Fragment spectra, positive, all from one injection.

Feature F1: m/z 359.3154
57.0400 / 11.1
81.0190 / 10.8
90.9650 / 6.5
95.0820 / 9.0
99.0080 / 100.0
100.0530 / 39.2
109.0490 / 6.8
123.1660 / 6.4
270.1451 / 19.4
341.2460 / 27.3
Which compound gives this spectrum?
Best ion formula, uncertain: C21H43O4+. It comes off at 38.6 min.

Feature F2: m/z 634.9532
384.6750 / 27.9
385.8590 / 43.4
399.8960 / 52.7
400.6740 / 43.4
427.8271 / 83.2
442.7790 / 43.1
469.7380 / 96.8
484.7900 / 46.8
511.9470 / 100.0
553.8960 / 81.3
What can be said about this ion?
Likely inorganic or metal-containing ion. It comes off at 38.5 min.

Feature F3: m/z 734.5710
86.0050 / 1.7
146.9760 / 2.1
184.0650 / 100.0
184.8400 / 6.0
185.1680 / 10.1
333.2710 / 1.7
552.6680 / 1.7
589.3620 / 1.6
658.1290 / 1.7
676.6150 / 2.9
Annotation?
Best ion formula, uncertain: C40H81NO8P+. It comes off at 38.5 min.

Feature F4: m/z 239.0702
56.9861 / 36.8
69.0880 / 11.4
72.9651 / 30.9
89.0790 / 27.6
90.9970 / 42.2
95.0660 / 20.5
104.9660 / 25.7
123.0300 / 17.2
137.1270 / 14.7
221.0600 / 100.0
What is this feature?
Best ion formula, uncertain: C15H11O3+. It comes off at 38.5 min.

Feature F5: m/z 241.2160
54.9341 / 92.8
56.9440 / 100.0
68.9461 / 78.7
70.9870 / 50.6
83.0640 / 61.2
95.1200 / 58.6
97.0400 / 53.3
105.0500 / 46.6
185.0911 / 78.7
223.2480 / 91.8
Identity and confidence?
Best ion formula, uncertain: C15H29O2+. Much of the strong signal is not assigned to this ion. It comes off at 38.6 min.

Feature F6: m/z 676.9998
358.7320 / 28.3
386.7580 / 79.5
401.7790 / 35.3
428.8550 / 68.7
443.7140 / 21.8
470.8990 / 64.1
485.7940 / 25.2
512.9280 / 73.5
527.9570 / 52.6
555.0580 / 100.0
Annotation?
Likely inorganic or metal-containing ion. It comes off at 38.5 min.

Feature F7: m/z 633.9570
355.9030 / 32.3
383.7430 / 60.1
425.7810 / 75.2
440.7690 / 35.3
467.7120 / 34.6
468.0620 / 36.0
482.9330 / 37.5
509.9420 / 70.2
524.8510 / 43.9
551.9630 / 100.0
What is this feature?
Likely inorganic or metal-containing ion. It comes off at 38.5 min.

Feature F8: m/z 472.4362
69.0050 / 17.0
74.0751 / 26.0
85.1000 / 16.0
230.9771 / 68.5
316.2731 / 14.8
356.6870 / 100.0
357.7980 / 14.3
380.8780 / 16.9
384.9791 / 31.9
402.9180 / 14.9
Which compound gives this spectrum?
Best ion formula, uncertain: C28H58NO4+. Much of the strong signal is not assigned to this ion. It comes off at 38.5 min.

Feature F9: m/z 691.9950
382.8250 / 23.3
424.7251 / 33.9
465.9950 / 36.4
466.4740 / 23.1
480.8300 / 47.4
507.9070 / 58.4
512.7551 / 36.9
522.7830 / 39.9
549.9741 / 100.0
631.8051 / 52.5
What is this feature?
Likely inorganic or metal-containing ion. It comes off at 38.5 min.

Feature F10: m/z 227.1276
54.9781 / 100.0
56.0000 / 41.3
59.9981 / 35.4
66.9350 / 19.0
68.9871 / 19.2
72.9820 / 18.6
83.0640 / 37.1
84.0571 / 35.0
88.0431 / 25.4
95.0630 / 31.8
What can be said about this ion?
The ion is C12H19O4+. A better scan would help confirm this. Much of the strong signal is not assigned to this ion. It comes off at 38.5 min.

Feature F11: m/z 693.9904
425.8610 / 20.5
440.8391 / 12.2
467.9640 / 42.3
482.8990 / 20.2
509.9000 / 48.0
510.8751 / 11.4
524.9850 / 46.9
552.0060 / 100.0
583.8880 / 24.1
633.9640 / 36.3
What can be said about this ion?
Likely inorganic or metal-containing ion. It comes off at 38.5 min.

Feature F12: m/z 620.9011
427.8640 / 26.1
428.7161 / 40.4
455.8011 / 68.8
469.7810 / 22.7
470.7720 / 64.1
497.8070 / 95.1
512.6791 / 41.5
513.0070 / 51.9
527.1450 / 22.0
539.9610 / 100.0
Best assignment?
Likely inorganic or metal-containing ion. It comes off at 38.5 min.

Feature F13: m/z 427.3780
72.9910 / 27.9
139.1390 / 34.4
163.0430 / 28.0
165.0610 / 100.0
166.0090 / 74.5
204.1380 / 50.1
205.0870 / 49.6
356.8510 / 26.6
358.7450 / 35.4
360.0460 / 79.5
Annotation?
Best ion formula, uncertain: C26H51O4+. A better scan would help confirm this. Much of the strong signal is not assigned to this ion. It comes off at 38.5 min.

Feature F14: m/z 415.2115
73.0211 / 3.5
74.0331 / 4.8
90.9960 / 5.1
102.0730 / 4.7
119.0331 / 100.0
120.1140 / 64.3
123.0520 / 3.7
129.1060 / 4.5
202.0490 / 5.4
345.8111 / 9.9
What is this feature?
Best ion formula, uncertain: C24H31O6+. It comes off at 38.5 min.
Annotated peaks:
  119.0331 C4H7O4+

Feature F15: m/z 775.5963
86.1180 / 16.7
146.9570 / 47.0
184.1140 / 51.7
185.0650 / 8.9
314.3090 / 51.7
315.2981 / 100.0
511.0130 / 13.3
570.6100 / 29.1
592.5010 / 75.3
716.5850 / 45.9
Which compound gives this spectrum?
Best ion formula, uncertain: C42H84N2O8P+. It comes off at 38.5 min.

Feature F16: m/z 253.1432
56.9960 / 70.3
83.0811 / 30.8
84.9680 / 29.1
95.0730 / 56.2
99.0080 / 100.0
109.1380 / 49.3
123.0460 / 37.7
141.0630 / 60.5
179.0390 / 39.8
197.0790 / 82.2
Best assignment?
Precursor loses C4H8 to 197.0790. It comes off at 38.5 min.

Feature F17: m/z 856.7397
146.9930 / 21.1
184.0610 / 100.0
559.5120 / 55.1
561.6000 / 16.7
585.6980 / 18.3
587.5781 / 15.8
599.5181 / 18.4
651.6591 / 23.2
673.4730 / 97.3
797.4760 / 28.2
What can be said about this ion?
Best ion formula, uncertain: C54H98NO6+. It comes off at 38.5 min.

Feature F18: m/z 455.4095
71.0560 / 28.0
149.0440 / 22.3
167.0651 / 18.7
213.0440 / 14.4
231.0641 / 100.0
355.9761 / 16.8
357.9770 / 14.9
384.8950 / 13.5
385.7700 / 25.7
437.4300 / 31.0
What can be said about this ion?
Best ion formula, uncertain: C28H55O4+. Much of the strong signal is not assigned to this ion. It comes off at 38.6 min.

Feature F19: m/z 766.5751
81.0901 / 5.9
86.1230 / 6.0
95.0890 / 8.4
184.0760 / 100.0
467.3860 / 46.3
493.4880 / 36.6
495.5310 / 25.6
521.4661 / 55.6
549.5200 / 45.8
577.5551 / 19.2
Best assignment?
Best ion formula, uncertain: C44H81NO7P+. Likely class: Glycerophospholipids. It comes off at 38.6 min.
Annotated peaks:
  184.0760 C12H10NO+
  521.4661 C30H66O4P+
  577.5551 C38H73O3+

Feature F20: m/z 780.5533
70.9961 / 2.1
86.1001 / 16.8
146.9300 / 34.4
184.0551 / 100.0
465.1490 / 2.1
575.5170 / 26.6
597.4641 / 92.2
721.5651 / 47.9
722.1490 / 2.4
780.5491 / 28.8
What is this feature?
Best ion formula, uncertain: C42H80NNaO8P+. A better scan would help confirm this. It comes off at 38.5 min.

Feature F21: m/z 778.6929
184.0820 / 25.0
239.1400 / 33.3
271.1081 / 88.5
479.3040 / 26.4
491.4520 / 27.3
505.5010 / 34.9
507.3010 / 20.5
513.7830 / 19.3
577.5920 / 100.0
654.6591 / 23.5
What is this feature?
Best ion formula, uncertain: C48H92NO6+. It comes off at 38.6 min.

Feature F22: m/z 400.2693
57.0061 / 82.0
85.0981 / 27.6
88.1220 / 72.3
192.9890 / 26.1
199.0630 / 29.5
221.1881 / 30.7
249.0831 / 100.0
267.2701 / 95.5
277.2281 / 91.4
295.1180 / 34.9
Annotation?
Best ion formula, uncertain: C21H38NO6+. Much of the strong signal is not assigned to this ion. It comes off at 38.5 min.

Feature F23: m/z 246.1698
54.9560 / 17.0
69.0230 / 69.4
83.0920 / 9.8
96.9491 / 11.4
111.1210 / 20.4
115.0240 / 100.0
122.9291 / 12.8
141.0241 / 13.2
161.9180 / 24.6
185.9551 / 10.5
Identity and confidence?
Best ion formula, uncertain: C12H24NO4+. Much of the strong signal is not assigned to this ion. It comes off at 38.6 min.

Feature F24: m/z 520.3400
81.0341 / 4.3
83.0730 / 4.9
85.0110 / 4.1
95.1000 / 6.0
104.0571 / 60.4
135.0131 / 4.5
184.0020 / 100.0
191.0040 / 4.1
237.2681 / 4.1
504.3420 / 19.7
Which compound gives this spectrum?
The ion is C26H51NO7P+. A better scan would help confirm this. It comes off at 38.6 min.

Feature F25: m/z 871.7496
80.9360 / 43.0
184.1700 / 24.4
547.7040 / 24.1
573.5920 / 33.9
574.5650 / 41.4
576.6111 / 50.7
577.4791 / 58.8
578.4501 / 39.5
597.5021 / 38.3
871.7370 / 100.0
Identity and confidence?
Best ion formula, uncertain: C54H99N2O6+. Another ion of the same compound would help confirm this. It comes off at 38.5 min.

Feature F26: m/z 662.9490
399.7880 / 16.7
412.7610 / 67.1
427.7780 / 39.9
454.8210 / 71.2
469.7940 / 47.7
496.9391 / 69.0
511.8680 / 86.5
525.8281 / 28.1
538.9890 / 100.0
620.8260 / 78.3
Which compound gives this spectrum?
Likely inorganic or metal-containing ion. It comes off at 38.6 min.

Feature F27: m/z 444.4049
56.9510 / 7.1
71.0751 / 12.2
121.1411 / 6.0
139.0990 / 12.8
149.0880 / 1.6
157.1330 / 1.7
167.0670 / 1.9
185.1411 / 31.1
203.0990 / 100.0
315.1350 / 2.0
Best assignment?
Best ion formula, uncertain: C26H54NO4+. A better scan would help confirm this. Much of the strong signal is not assigned to this ion. It comes off at 38.6 min.

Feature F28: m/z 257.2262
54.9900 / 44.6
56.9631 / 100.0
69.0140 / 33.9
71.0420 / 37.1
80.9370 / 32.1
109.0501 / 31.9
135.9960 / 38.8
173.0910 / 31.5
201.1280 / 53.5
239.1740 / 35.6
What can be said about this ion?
Not annotated. It comes off at 38.5 min.

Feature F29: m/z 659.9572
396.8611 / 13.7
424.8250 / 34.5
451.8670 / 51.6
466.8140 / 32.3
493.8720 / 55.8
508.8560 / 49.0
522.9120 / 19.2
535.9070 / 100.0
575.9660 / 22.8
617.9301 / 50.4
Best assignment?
Likely inorganic or metal-containing ion. It comes off at 38.6 min.

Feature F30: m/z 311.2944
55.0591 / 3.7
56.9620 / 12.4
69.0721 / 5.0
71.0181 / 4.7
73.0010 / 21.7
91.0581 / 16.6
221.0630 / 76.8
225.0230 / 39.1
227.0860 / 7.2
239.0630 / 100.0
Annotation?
Best ion formula, uncertain: C20H39O2+. Much of the strong signal is not assigned to this ion. It comes off at 38.5 min.

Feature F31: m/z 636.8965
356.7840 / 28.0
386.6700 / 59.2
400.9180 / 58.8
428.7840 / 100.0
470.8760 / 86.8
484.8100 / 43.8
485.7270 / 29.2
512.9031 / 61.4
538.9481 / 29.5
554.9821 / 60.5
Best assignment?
Likely inorganic or metal-containing ion. It comes off at 38.6 min.

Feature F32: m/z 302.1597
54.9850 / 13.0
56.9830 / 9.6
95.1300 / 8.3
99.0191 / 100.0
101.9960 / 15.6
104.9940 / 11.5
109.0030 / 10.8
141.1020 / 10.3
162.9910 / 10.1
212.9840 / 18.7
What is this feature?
Best ion formula, uncertain: C14H24NO6+. A better scan would help confirm this. Much of the strong signal is not assigned to this ion. It comes off at 38.5 min.

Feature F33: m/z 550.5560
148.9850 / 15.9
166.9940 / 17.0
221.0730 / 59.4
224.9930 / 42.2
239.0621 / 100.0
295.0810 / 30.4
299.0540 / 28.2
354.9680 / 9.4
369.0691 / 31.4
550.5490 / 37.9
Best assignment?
Best ion formula, uncertain: C36H72NO2+. Another ion of the same compound would help confirm this. Much of the strong signal is not assigned to this ion. It comes off at 38.5 min.

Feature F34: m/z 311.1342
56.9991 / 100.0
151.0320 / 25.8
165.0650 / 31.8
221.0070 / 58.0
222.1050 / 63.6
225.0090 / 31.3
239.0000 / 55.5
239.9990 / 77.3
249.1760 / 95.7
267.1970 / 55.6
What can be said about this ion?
Likely siloxane background ion. A better scan would help confirm this. It comes off at 38.5 min.

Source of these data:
Organism: Homo sapiens
Mass spectrometer: Orbitrap Eclipse
Run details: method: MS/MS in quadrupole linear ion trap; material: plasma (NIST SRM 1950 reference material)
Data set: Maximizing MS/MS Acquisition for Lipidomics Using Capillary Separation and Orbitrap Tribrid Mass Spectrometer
Tags: lipidomics, nanoLC, tribrid instrument
